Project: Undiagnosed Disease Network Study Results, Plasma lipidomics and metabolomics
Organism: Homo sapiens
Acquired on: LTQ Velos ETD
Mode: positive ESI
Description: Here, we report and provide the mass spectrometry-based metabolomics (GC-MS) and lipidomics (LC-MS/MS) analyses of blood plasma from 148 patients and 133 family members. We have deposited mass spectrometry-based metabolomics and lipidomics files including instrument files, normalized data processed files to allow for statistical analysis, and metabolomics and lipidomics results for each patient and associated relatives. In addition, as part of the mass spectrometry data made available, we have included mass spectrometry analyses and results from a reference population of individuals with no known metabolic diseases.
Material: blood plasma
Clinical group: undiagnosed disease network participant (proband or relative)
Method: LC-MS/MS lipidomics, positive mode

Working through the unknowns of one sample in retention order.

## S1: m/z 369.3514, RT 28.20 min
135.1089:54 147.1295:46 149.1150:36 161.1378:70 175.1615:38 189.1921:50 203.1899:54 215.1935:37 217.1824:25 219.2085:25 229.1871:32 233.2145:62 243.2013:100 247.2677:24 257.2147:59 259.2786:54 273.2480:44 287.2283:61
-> Best ion formula, uncertain: C27H45+. A better scan would help confirm this. Much of the strong signal is not assigned to this ion.

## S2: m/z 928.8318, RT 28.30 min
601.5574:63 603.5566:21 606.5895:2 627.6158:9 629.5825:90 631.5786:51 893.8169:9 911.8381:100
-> Best ion formula, uncertain: C59H110NO6+.

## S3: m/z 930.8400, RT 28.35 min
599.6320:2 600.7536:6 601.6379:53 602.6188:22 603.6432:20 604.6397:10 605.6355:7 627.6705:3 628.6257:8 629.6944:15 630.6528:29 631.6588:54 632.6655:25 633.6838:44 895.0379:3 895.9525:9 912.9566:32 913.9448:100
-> Best ion formula, uncertain: C59H110NO6+. The selected precursor is its M+2 isotope peak.

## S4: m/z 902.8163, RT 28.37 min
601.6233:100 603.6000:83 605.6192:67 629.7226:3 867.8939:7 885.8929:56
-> Ion formula C57H108NO6+; adduct and structure open.

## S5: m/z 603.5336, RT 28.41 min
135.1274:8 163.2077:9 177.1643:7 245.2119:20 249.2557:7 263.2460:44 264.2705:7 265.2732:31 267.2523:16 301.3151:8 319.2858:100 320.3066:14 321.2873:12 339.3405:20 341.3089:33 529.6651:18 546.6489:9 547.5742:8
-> Best ion formula, uncertain: C39H71O4+. A better scan would help confirm this.

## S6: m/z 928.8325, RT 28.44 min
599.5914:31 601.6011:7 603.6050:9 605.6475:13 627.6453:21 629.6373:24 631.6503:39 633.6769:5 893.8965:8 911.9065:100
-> Best ion formula, uncertain: C59H110NO6+. A better scan would help confirm this.

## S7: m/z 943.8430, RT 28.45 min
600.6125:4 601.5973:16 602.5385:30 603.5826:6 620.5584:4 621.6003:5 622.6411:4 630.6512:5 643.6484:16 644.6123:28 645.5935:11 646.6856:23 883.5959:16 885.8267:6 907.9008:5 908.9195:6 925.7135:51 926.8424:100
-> Best ion formula, uncertain: C59H111N2O6+. Another ion of the same compound would help confirm this. Confidence 0.67.
Annotated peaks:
- 926.8424: C59H110N2O5+•
- 885.8267: C58H109O5+
- 646.6856: C44H88NO+
- 645.5935: C41H77N2O3+
- 644.6123: C43H80O3+•
- 643.6484: C43H83N2O+
- 603.5826: C39H75N2O2+
- 602.5385: C38H70N2O3+•

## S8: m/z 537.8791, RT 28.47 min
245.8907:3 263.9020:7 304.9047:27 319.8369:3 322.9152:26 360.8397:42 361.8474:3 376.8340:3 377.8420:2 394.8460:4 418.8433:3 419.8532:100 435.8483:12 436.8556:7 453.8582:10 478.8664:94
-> Reads as inorganic or metal-containing ion. Confidence 0.80.
